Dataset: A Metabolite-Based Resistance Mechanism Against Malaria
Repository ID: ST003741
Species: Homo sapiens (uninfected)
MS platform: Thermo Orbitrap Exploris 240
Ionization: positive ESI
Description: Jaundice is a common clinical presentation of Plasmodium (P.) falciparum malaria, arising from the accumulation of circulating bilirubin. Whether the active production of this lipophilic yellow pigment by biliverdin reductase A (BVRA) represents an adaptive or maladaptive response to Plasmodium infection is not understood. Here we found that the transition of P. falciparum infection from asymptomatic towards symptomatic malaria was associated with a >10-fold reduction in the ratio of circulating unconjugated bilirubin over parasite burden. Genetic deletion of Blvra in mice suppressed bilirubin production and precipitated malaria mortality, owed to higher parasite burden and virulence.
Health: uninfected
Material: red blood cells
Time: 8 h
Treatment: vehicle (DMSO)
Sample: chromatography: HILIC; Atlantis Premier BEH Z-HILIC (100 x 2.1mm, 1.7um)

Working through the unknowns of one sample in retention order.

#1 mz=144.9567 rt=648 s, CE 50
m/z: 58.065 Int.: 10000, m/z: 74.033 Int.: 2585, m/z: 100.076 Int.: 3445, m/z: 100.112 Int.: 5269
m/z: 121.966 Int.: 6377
Reads as inorganic or metal-containing ion. This scan alone may not settle the call. (p = 0.78) The spectrum may be mixed.

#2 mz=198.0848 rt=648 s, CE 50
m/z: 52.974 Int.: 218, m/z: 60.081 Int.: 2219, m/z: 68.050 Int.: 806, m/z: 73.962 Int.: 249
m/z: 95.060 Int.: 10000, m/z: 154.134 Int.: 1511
[M+Na]+ of C6H13N3O3, probably Citrulline, NC(=O)NCCCC(N)C(=O)O. This ion alone may not settle the call. (p = 0.89) The spectrum may be mixed.

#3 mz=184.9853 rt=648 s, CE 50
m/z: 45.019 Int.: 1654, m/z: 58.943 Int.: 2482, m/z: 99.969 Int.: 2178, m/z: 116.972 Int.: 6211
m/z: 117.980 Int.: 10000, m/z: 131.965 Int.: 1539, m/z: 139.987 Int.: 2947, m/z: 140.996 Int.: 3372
Reads as inorganic or metal-containing ion. (p = 0.80)

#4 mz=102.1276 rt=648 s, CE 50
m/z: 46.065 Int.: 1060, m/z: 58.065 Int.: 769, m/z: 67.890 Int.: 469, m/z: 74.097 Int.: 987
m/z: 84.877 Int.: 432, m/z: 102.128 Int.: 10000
Peaks explained: 74.097 C4H12N+, 58.065 C3H8N+, 46.065 C2H8N+. C6H16N+; most likely C6H15N as [M+H]+. No structure assigned. (p = 0.84).
Structure candidates for C6H15N [M+H]+, most likely first: 41% Triethylamine, CCN(CC)CC | 21% hexylamine, CCCCCCN | 7% methanidyl(pentan-2-yl)azanium, [CH2-][NH2+]C(C)CCC | 31% other

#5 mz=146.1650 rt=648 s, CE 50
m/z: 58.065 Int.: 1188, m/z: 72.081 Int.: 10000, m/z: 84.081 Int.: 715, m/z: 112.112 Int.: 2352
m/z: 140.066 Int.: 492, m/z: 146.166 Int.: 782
Assigned ions: 72.081 C4H10N+, 58.065 C3H8N+. [M+H]+ of C7H19N3; probably spermidine, NCCCCNCCCN or a near isomer. (p = 0.84).
Structure candidates for C7H19N3 [M+H]+, most likely first: 49% spermidine, NCCCCNCCCN | 51% other

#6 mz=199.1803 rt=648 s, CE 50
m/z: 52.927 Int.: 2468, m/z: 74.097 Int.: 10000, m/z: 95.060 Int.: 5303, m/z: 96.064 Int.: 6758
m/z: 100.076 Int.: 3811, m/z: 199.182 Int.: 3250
Peaks explained: 95.060 C5H7N2+, 74.097 C4H12N+. C11H23N2O+; most likely C11H22N2O as [M+H]+. No structure assigned. (p = 0.78) The spectrum may be mixed.
Structure candidates for C11H22N2O [M+H]+, most likely first: 28% 3-cyclohexyl-1,1-diethylurea, CCN(CC)C(=O)NC1CCCCC1 | 72% other

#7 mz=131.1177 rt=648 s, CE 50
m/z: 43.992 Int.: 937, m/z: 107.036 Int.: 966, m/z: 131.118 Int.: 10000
Best ion formula, uncertain: C6H15N2O+. This scan alone may not settle the call.

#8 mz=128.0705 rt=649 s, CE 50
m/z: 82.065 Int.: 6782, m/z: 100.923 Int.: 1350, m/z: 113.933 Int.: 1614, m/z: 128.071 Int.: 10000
C6H10NO2+; most likely C6H9NO2 as [M+H]+. No structure assigned. (p = 0.72).
Structure candidates for C6H9NO2 [M+H]+, most likely first: 9% 2,3,4,5-tetrahydropyridine-2-carboxylic acid, O=C(O)C1CCCC=N1 | 4% 4-Methylene-proline, C=C1CNC(C(=O)O)C1 | 87% other
